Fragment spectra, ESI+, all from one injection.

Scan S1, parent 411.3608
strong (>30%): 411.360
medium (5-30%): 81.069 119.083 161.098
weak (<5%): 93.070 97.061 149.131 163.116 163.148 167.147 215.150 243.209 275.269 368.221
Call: Ion formula probably C29H47O+. This scan alone may not settle the call. RT = 9.7 min

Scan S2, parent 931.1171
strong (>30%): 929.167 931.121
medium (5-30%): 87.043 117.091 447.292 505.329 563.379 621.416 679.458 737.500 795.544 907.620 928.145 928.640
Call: By mass alone: 87.043 C4H7O2+. RT = 9.7 min

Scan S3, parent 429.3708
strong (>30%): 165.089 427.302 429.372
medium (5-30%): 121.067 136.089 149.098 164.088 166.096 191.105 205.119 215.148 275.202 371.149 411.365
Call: Ion formula C29H49O2+; adduct and structure open. This scan alone may not settle the call. RT = 9.7 min

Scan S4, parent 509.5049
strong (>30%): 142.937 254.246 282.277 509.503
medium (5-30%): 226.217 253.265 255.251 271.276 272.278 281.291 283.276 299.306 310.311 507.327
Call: Peaks explained: 282.277 C18H36NO+, 254.246 C16H32NO+. Ion formula C32H65N2O2+; adduct and structure open. RT = 9.7 min

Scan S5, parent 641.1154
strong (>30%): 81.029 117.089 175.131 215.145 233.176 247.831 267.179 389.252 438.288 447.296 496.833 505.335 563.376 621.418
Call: Ion formula probably C30H25O16+. This scan alone may not settle the call. Much of the strong signal is not assigned to this ion. RT = 9.8 min

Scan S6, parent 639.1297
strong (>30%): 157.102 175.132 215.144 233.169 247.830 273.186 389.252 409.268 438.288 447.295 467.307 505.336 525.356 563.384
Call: By mass alone: 157.102 C12H13+. RT = 9.8 min

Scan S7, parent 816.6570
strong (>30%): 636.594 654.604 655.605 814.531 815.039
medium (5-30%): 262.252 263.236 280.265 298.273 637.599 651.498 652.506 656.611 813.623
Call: Precursor loses C6H10O5 to 654.604, C6H12O6 to 636.594. Assigned ions: 655.605 C44H79O3+, 654.604 C40H80NO5+. Tentatively the lipid HexCer 40:1;O4 (C46H89NO10, [M+H]+). RT = 9.9 min

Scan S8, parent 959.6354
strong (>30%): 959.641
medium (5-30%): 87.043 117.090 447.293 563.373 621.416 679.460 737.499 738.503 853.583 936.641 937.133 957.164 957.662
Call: By mass alone: 87.043 C4H7O2+. RT = 9.9 min

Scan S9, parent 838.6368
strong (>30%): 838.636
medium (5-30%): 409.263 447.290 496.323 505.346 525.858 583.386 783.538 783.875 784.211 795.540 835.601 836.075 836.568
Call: Ion formula probably C46H89NNaO10+. Another ion of the same compound would help confirm this. RT = 9.9 min

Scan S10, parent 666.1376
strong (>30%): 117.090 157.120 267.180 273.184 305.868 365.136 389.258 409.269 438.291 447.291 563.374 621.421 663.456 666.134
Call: Reads as inorganic or metal-containing ion. This scan alone may not settle the call. RT = 10.0 min

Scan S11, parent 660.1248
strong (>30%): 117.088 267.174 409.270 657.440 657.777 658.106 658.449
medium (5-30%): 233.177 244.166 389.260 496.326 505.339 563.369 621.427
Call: No annotation. RT = 10.0 min

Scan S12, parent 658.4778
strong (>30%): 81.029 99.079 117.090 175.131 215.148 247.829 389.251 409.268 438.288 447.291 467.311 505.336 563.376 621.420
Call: No annotation. RT = 10.0 min

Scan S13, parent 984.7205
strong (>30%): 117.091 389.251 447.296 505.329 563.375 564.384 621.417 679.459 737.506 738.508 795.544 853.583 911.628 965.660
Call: By mass alone: 117.091 C6H13O2+. RT = 10.1 min

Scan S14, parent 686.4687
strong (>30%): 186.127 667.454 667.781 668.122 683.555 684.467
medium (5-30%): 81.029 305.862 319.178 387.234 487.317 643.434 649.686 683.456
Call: Ion formula probably C34H64N5O9+. This scan alone may not settle the call. RT = 10.1 min

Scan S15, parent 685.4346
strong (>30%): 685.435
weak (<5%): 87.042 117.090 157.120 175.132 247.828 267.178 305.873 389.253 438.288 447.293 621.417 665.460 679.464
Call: Precursor loses CH2O2 + H2O to 621.417. Ion formula probably C42H63NaO4P+. Another ion of the same compound would help confirm this. RT = 10.3 min

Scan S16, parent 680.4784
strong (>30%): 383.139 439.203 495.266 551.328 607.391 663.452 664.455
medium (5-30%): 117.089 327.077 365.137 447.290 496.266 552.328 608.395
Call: Precursor loses NH3 to 663.452. Peaks explained: 663.452 C42H64O4P+, 607.391 C38H56O4P+, 551.328 C34H48O4P+, 495.266 C30H40O4P+, 439.203 C26H32O4P+, 383.139 C22H24O4P+. Likely Tris(2,4-di-tert-butylphenyl)phosphate, CC(C)(C)c1ccc(OP(=O)(Oc2ccc(C(C)(C)C)cc2C(C)(C)C)Oc2ccc(C(C)(C)C)cc2C(C)(C)C)c(C(C)(C)C)c1 (C42H63O4P, [M+NH4]+). Likely class: Organic phosphoric acids and derivatives. RT = 10.3 min.
Structure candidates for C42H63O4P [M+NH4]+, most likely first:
Tris(2,4-di-tert-butylphenyl)phosphate, CC(C)(C)c1ccc(OP(=O)(Oc2ccc(C(C)(C)C)cc2C(C)(C)C)Oc2ccc(C(C)(C)C)cc2C(C)(C)C)c(C(C)(C)C)c1 (0.79)
not listed (0.21)

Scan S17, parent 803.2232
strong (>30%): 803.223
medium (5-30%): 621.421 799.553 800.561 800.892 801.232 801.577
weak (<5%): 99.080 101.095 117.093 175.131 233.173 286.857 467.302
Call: No confident match or formula. RT = 10.3 min

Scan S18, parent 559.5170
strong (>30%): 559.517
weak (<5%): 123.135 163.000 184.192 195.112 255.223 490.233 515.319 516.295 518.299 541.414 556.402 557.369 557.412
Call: Ion formula C34H68N2NaO2+; adduct and structure open. Another ion of the same compound would help confirm this. RT = 10.4 min

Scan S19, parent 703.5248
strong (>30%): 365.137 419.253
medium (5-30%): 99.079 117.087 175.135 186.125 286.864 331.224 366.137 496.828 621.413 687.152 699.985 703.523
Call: Ion formula probably C44H72NaO5+. Another ion of the same compound would help confirm this. RT = 10.4 min

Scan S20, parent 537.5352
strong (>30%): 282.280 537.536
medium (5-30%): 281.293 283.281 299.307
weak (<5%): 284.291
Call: [M+H]+ of C34H68N2O2; a weak lead is N-[2-(hexadecanoylamino)ethyl]hexadecanamide, CCCCCCCCCCCCCCCC(=O)NCCNC(=O)CCCCCCCCCCCCCCC or something close to it. This scan alone may not settle the call. RT = 10.5 min.
Structure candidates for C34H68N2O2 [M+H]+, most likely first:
N-[2-(hexadecanoylamino)ethyl]hexadecanamide, CCCCCCCCCCCCCCCC(=O)NCCNC(=O)CCCCCCCCCCCCCCC (0.70)
not listed (0.30)

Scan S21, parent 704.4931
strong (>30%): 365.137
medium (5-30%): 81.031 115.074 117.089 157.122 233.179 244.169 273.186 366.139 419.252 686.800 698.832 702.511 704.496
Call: By mass alone: 157.122 C9H17O2+. RT = 10.5 min

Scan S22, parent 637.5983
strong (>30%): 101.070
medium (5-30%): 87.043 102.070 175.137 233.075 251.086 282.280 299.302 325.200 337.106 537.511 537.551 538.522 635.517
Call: Reads as inorganic or metal-containing ion. This scan alone may not settle the call. RT = 10.5 min

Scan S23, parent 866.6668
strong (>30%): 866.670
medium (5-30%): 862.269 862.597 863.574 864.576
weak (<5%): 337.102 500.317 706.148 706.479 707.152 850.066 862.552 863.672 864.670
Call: Ion formula probably C48H93NNaO10+. Another ion of the same compound would help confirm this. RT = 10.6 min

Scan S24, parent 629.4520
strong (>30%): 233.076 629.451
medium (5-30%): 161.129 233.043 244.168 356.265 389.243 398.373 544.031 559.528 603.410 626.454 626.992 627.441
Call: Ion formula probably C37H61N2O6+. This scan alone may not settle the call. RT = 10.8 min

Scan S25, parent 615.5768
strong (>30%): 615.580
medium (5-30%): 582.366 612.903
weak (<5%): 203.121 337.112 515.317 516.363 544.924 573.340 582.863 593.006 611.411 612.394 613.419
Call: Ion formula probably C38H76N2NaO2+. Another ion of the same compound would help confirm this. RT = 10.8 min

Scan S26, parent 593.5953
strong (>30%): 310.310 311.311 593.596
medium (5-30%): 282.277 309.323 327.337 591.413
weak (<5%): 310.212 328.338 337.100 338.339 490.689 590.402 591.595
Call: [M+H]+ of C38H76N2O2; a weak lead is CCCCCCCCCCCCCCCCCC(=O)NCCNC(=O)CCCCCCCCCCCCCCCCC or something close to it. This scan alone may not settle the call. RT = 10.9 min.
Structure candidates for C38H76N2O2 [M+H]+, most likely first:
CCCCCCCCCCCCCCCCCC(=O)NCCNC(=O)CCCCCCCCCCCCCCCCC (0.62)
CC(C)CCCCCCCCCCCCCCC(=O)NCCNC(=O)CCCCCCCCCCCCCCC(C)C (0.05)
not listed (0.33)

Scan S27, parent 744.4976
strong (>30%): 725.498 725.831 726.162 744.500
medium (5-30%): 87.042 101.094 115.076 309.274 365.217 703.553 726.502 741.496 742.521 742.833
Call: By mass alone: 115.076 C6H11O2+. RT = 11.0 min

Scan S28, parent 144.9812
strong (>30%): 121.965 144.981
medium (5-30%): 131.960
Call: Reads as inorganic or metal-containing ion. RT = 11.0 min

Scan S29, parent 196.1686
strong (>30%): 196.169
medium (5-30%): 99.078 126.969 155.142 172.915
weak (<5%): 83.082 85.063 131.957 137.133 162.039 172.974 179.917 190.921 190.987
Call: Ion formula C12H22NO+; adduct and structure open. This scan alone may not settle the call. RT = 11.1 min

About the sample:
Source: Homo sapiens
Acquired on: maXis
Study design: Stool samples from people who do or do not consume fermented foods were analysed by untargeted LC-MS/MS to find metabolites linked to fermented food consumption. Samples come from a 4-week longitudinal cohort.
Sample metadata: material: feces
Dataset: Danone fermentation study
